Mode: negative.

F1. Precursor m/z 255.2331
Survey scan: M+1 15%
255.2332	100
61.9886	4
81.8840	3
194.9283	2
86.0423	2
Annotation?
Best ion formula, uncertain: C16H31O2-. RT = 326 s CE 77.

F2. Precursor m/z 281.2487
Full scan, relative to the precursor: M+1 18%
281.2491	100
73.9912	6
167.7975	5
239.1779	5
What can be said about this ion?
Composition C18H33O2-; not identified further. RT = 326 s CE 77.

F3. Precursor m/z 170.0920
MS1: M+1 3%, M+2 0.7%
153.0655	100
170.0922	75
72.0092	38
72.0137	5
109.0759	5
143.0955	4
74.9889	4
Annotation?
Precursor loses NH3 to 153.0655. RT = 327 s CE 77.

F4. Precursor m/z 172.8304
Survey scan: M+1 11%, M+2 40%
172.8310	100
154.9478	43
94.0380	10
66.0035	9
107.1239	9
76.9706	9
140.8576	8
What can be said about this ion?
Likely inorganic or metal-containing ion. This scan alone may not settle the call. RT = 327 s CE 77.

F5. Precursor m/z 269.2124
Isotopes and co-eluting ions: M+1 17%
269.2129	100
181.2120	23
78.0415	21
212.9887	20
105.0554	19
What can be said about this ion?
Best ion formula, uncertain: C16H29O3-. This scan alone may not settle the call. RT = 327 s CE 77.

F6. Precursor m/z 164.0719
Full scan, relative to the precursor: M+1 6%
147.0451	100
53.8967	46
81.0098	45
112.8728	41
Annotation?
Composition C9H10NO2-; not identified further. Some main peaks are unassigned, so the spectrum may be mixed. RT = 328 s CE 77.

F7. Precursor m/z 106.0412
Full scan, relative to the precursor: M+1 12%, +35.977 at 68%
41.0146	100
106.0414	62	C5H4N3- precursor
65.0147	32	C3HN2-
73.0655	19
What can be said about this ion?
C5H4N3-; most likely C5H5N3 as [M-H]-. No structure assigned. RT = 328 s CE 77.

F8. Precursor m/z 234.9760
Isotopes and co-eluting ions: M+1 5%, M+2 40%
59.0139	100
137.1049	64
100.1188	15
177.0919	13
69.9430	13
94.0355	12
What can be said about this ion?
Likely inorganic or metal-containing ion. This scan alone may not settle the call. RT = 329 s CE 77.

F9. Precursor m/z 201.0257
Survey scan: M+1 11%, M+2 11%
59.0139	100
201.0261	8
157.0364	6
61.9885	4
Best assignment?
Formula candidates: C5H13O4S2-, score 0.11. RT = 329 s CE 77.

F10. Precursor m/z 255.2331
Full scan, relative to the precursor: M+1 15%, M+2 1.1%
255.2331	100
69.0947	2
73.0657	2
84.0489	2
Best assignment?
Best ion formula, uncertain: C16H31O2-. RT = 329 s CE 77.

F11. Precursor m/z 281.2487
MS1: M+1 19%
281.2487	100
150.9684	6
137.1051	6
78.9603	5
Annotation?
C18H33O2-; most likely C18H34O2 as [M-H]-. No structure assigned. RT = 330 s CE 77.

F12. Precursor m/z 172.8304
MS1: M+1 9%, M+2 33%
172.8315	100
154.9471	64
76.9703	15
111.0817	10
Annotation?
Likely inorganic or metal-containing ion. This scan alone may not settle the call. RT = 331 s CE 77.

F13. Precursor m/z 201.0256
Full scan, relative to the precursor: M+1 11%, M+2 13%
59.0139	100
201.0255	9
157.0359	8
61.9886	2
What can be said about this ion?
Formula candidates: C5H13O4S2-, score 0.13. RT = 333 s CE 77.

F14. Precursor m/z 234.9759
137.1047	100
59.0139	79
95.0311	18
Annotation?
Likely inorganic or metal-containing ion. This scan alone may not settle the call. The spectrum may be mixed. RT = 333 s CE 77.

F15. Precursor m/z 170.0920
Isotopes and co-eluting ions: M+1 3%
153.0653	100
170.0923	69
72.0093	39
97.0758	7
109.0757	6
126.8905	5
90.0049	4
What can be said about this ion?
Precursor loses NH3 to 153.0653. RT = 333 s CE 77.

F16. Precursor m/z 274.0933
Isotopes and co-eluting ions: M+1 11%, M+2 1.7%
89.0245	100	C3H5O3-
274.0940	54	C11H16NO7- precursor
71.0143	6	C3H3O2-
142.0505	5	C6H8NO3-
122.1532	5
What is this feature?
C11H16NO7-; most likely C11H17NO7 as [M-H]-. No structure assigned. RT = 335 s CE 77.
Structure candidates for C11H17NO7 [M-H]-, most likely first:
CC(O)=NC1C2OCC(O2)C(O)C1OC(C)C(=O)O: 37%
CC(=O)NC1C2COC(O2)C(O)C1OC(C)C(=O)O: 6%
CC1OC(C2OC(=O)CN(C)C2=O)C(O)C(O)C1O: 5%
other: 52%

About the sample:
Source: Escherichia coli
Instrument: Thermo Orbitrap Exploris 240
This injection: dose: 4x MIC; time: 2 h; material: bacterial cell pellet; strain: clinical isolate
Dataset: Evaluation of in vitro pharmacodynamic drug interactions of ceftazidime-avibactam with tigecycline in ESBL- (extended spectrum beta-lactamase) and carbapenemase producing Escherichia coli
